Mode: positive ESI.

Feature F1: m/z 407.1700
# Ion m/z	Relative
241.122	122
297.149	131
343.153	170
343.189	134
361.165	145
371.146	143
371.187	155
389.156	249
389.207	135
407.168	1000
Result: Likely formula C21H26O8 ([M+H]+, ion C21H27O8+). A better scan would help confirm this. Retention time: 6.5 min.
Peak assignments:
- 407.168: C21H27O8+ (precursor)
- 361.165: C20H25O6+ (CH2O2 lost)
- 343.153: C20H23O5+ (CH2O2 + H2O lost)
- 297.149: C19H21O3+
- 241.122: C16H17O2+

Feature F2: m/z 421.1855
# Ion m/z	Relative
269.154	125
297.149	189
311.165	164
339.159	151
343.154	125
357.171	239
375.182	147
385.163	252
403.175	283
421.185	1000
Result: Likely formula C22H28O8 ([M+H]+, ion C22H29O8+). Retention time: 6.5 min.
Possible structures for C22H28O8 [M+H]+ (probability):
- CC1CC12C(=O)C1=C(C(=O)C2O)C2(C)CCCC(C)(CC(=O)O)C2C(O)C1OC=O 0.10
- other 0.90
Peak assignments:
- 421.185: C22H29O8+ (precursor)
- 403.175: C22H27O7+ (H2O lost)
- 375.182: C21H27O6+ (CH2O2 lost)
- 357.171: C21H25O5+ (CH2O2 + H2O lost)
- 343.154: C20H23O5+ (C2H6O3 lost)
- 339.159: C21H23O4+ (CH6O4 lost)
- 311.165: C20H23O3+
- 297.149: C19H21O3+
- 269.154: C18H21O2+

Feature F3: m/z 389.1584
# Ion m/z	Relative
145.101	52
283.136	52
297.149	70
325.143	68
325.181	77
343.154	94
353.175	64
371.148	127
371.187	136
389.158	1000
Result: Ion formula probably C21H25O7+. A better scan would help confirm this. Retention time: 6.5 min.
Peak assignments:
- 389.158: C21H25O7+ (precursor)
- 371.148: C21H23O6+ (H2O lost)
- 343.154: C20H23O5+ (CH2O2 lost)
- 325.143: C20H21O4+ (CH2O2 + H2O lost)
- 297.149: C19H21O3+ (C2H4O4 lost)
- 145.101: C11H13+

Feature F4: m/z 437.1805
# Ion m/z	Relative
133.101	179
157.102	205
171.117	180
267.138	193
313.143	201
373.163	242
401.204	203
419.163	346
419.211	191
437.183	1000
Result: Ion formula probably C22H29O9+. Retention time: 6.6 min.
Possible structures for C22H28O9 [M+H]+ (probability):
- holocanthone, CC(=O)OC1C(=O)OC2CC3C(C)=CC(=O)C(O)C3(C)C3C4(O)OCC23C1C(C)C4O 0.20
- other 0.80
Peak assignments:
- 437.183: C22H29O9+ (precursor)
- 313.143: C19H21O4+
- 267.138: C18H19O2+
- 171.117: C13H15+
- 157.102: C12H13+
- 133.101: C10H13+

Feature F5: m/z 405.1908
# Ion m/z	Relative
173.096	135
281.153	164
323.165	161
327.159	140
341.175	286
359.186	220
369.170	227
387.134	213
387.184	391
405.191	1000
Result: Likely formula C22H28O7 ([M+H]+, ion C22H29O7+). Retention time: 6.6 min.
Peak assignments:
- 405.191: C22H29O7+ (precursor)
- 369.170: C22H25O5+ (2 H2O lost)
- 359.186: C21H27O5+ (CH2O2 lost)
- 341.175: C21H25O4+ (CH2O2 + H2O lost)
- 327.159: C20H23O4+ (C2H6O3 lost)
- 323.165: C21H23O3+ (CH6O4 lost)
- 281.153: C19H21O2+
- 173.096: C12H13O+

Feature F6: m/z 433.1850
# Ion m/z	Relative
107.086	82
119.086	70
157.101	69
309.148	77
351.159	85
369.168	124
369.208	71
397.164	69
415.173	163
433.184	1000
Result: Likely formula C23H28O8 ([M+H]+, ion C23H29O8+). Retention time: 6.6 min.
Peak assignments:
- 433.184: C23H29O8+ (precursor)
- 397.164: C23H25O6+ (2 H2O lost)
- 351.159: C22H23O4+ (CH6O4 lost)
- 309.148: C20H21O3+
- 157.101: C12H13+
- 119.086: C9H11+
- 107.086: C8H11+

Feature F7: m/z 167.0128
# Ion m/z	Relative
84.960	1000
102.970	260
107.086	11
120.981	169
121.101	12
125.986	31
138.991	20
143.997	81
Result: Likely inorganic or metal-containing ion. Retention time: 6.6 min.

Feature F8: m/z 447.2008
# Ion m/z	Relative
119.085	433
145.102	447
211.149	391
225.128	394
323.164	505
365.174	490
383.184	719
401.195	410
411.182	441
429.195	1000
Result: Likely formula C24H30O8 ([M+H]+, ion C24H31O8+). Retention time: 6.6 min.
Peak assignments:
- 401.195: C23H29O6+ (CH2O2 lost)
- 323.164: C21H23O3+
- 225.128: C16H17O+
- 211.149: C16H19+
- 145.102: C11H13+
- 119.085: C9H11+

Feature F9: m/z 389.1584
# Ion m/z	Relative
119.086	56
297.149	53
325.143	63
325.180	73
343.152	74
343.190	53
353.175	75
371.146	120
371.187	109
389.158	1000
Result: Ion formula probably C21H25O7+. A better scan would help confirm this. Retention time: 6.6 min.
Peak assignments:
- 389.158: C21H25O7+ (precursor)
- 325.143: C20H21O4+ (CH2O2 + H2O lost)
- 297.149: C19H21O3+ (C2H4O4 lost)
- 119.086: C9H11+

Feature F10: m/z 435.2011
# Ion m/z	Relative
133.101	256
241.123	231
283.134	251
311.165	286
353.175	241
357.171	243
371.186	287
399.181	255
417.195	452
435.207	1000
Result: Ion formula probably C23H31O8+. Retention time: 6.7 min.
Peak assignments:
- 435.207: C23H31O8+ (precursor)
- 399.181: C23H27O6+ (2 H2O lost)
- 371.186: C22H27O5+ (CH2O2 + H2O lost)
- 357.171: C21H25O5+ (C2H6O3 lost)
- 353.175: C22H25O4+ (CH6O4 lost)
- 311.165: C20H23O3+
- 283.134: C18H19O3+
- 241.123: C16H17O2+
- 133.101: C10H13+

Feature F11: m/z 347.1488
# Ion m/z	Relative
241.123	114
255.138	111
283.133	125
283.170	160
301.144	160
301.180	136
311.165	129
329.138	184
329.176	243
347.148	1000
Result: Likely formula C19H22O6 ([M+H]+, ion C19H23O6+). Retention time: 6.7 min.
Peak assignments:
- 347.148: C19H23O6+ (precursor)
- 329.138: C19H21O5+ (H2O lost)
- 301.144: C18H21O4+ (CH2O2 lost)
- 283.133: C18H19O3+ (CH2O2 + H2O lost)
- 255.138: C17H19O2+ (C2H4O4 lost)
- 241.123: C16H17O2+

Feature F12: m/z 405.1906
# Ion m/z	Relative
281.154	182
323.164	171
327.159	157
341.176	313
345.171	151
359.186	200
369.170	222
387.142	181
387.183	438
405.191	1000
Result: Likely formula C22H28O7 ([M+H]+, ion C22H29O7+). Retention time: 6.7 min.
Peak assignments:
- 405.191: C22H29O7+ (precursor)
- 369.170: C22H25O5+ (2 H2O lost)
- 359.186: C21H27O5+ (CH2O2 lost)
- 345.171: C20H25O5+ (C2H4O2 lost)
- 341.176: C21H25O4+ (CH2O2 + H2O lost)
- 327.159: C20H23O4+ (C2H6O3 lost)
- 323.164: C21H23O3+ (CH6O4 lost)
- 281.154: C19H21O2+

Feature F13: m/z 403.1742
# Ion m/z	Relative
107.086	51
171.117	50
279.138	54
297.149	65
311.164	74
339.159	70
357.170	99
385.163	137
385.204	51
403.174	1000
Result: Ion formula probably C22H27O7+. A better scan would help confirm this. Retention time: 6.7 min.
Peak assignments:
- 403.174: C22H27O7+ (precursor)
- 357.170: C21H25O5+ (CH2O2 lost)
- 339.159: C21H23O4+ (CH2O2 + H2O lost)
- 311.164: C20H23O3+ (C2H4O4 lost)
- 297.149: C19H21O3+
- 279.138: C19H19O2+
- 171.117: C13H15+
- 107.086: C8H11+

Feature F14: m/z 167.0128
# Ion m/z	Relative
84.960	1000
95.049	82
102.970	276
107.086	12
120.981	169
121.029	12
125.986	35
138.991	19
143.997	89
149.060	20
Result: Likely inorganic or metal-containing ion. Retention time: 6.7 min.

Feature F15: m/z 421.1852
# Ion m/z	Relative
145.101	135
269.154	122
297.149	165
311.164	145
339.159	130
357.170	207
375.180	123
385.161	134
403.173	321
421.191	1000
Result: Mass differences fit CH2O2 to 375.180, CH2O2 + H2O to 357.170. Low-mass fragments fit 145.101 C11H13+. Retention time: 6.7 min.

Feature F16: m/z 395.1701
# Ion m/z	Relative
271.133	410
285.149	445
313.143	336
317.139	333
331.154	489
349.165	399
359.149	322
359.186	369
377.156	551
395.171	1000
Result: Likely formula C20H26O8 ([M+H]+, ion C20H27O8+). Retention time: 6.7 min.
Peak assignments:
- 395.171: C20H27O8+ (precursor)
- 359.149: C20H23O6+ (2 H2O lost)
- 349.165: C19H25O6+ (CH2O2 lost)
- 331.154: C19H23O5+ (CH2O2 + H2O lost)
- 317.139: C18H21O5+ (C2H6O3 lost)
- 313.143: C19H21O4+ (CH6O4 lost)
- 285.149: C18H21O3+
- 271.133: C17H19O3+

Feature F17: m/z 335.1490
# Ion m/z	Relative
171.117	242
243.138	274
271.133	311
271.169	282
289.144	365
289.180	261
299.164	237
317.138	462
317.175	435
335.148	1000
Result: Likely formula C18H22O6 ([M+H]+, ion C18H23O6+). Retention time: 6.8 min.
Peak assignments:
- 335.148: C18H23O6+ (precursor)
- 317.138: C18H21O5+ (H2O lost)
- 289.144: C17H21O4+ (CH2O2 lost)
- 271.133: C17H19O3+ (CH2O2 + H2O lost)
- 243.138: C16H19O2+ (C2H4O4 lost)
- 171.117: C13H15+

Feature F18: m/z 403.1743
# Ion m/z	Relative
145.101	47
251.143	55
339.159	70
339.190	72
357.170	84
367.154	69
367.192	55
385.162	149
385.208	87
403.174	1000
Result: Ion formula probably C22H27O7+. A better scan would help confirm this. Retention time: 6.8 min.
Peak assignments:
- 403.174: C22H27O7+ (precursor)
- 367.154: C22H23O5+ (2 H2O lost)
- 357.170: C21H25O5+ (CH2O2 lost)
- 339.159: C21H23O4+ (CH2O2 + H2O lost)
- 251.143: C18H19O+
- 145.101: C11H13+

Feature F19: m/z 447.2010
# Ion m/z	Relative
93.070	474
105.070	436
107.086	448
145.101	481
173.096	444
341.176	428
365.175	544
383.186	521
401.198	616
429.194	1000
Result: Likely formula C24H30O8 ([M+H]+, ion C24H31O8+). Retention time: 6.9 min.
Peak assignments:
- 383.186: C23H27O5+ (CH2O2 + H2O lost)
- 365.175: C23H25O4+ (CH6O4 lost)
- 341.176: C21H25O4+
- 173.096: C12H13O+
- 145.101: C11H13+
- 107.086: C8H11+
- 105.070: C8H9+
- 93.070: C7H9+

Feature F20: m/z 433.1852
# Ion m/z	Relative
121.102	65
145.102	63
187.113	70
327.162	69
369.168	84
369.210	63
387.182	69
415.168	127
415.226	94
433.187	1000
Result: Ion formula probably C23H29O8+. Retention time: 6.9 min.

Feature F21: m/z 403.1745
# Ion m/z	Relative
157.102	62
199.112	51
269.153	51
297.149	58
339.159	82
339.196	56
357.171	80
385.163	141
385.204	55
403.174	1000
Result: Ion formula probably C22H27O7+. Retention time: 6.9 min.
Peak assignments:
- 403.174: C22H27O7+ (precursor)
- 357.171: C21H25O5+ (CH2O2 lost)
- 339.159: C21H23O4+ (CH2O2 + H2O lost)
- 297.149: C19H21O3+
- 269.153: C18H21O2+
- 199.112: C14H15O+
- 157.102: C12H13+

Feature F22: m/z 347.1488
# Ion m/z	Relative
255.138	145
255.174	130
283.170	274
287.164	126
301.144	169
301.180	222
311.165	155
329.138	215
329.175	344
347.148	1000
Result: Likely formula C19H22O6 ([M+H]+, ion C19H23O6+). Retention time: 6.9 min.
Peak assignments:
- 347.148: C19H23O6+ (precursor)
- 329.138: C19H21O5+ (H2O lost)
- 301.144: C18H21O4+ (CH2O2 lost)
- 255.138: C17H19O2+ (C2H4O4 lost)

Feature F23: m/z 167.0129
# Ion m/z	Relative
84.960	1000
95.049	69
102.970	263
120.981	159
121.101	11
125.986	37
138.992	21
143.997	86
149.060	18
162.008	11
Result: Likely inorganic or metal-containing ion. Retention time: 6.9 min.

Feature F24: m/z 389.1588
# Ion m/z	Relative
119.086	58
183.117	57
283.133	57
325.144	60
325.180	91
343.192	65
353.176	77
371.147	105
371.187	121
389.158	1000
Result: Probably not a sample metabolite as such: calcium adduct ion, CaC15H29N2O7+. Retention time: 6.9 min.

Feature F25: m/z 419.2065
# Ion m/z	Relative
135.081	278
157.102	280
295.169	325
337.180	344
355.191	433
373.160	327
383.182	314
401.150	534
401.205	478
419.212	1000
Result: The ion is C23H31O7+. A better scan would help confirm this. Retention time: 7.0 min.
Peak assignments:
- 355.191: C22H27O4+ (CH2O2 + H2O lost)
- 337.180: C22H25O3+ (CH6O4 lost)
- 295.169: C20H23O2+
- 157.102: C12H13+
- 135.081: C9H11O+

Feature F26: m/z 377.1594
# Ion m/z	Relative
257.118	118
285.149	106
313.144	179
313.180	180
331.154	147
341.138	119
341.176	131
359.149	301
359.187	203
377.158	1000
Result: Likely formula C20H24O7 ([M+H]+, ion C20H25O7+). Retention time: 7.0 min.
Peak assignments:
- 377.158: C20H25O7+ (precursor)
- 359.149: C20H23O6+ (H2O lost)
- 341.138: C20H21O5+ (2 H2O lost)
- 331.154: C19H23O5+ (CH2O2 lost)
- 313.144: C19H21O4+ (CH2O2 + H2O lost)
- 285.149: C18H21O3+ (C2H4O4 lost)
- 257.118: C16H17O3+

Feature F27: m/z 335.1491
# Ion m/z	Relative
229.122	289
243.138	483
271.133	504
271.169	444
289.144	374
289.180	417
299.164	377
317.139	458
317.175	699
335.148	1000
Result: Likely formula C18H22O6 ([M+H]+, ion C18H23O6+). Retention time: 7.0 min.
Peak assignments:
- 335.148: C18H23O6+ (precursor)
- 317.139: C18H21O5+ (H2O lost)
- 289.144: C17H21O4+ (CH2O2 lost)
- 271.133: C17H19O3+ (CH2O2 + H2O lost)
- 243.138: C16H19O2+ (C2H4O4 lost)
- 229.122: C15H17O2+

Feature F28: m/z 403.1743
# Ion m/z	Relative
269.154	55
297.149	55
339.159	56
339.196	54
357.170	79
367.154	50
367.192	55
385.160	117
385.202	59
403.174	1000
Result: Ion formula probably C22H27O7+. A better scan would help confirm this. Retention time: 7.0 min.
Peak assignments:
- 403.174: C22H27O7+ (precursor)
- 367.154: C22H23O5+ (2 H2O lost)
- 357.170: C21H25O5+ (CH2O2 lost)
- 339.159: C21H23O4+ (CH2O2 + H2O lost)
- 297.149: C19H21O3+
- 269.154: C18H21O2+

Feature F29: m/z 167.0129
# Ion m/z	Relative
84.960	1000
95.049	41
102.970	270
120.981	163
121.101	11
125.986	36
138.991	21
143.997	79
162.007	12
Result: Likely inorganic or metal-containing ion. Retention time: 7.0 min.

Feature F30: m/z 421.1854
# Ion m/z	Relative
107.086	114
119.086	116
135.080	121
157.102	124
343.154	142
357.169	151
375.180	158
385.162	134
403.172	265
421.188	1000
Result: Likely formula C22H28O8 ([M+H]+, ion C22H29O8+). Retention time: 7.0 min.
Peak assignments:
- 421.188: C22H29O8+ (precursor)
- 375.180: C21H27O6+ (CH2O2 lost)
- 357.169: C21H25O5+ (CH2O2 + H2O lost)
- 343.154: C20H23O5+ (C2H6O3 lost)
- 157.102: C12H13+
- 135.080: C9H11O+
- 119.086: C9H11+
- 107.086: C8H11+

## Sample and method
Source given for the study: environmental samples
Mass spectrometer: Q Exactive
Sample metadata: method: C18 reverse phase, Q Exactive, positive ESI; extract: solid phase extraction (PPL), methanol; material: dissolved organic matter from seawater (PPL extract)
Data set: Lab ETNP 2017 and 2018
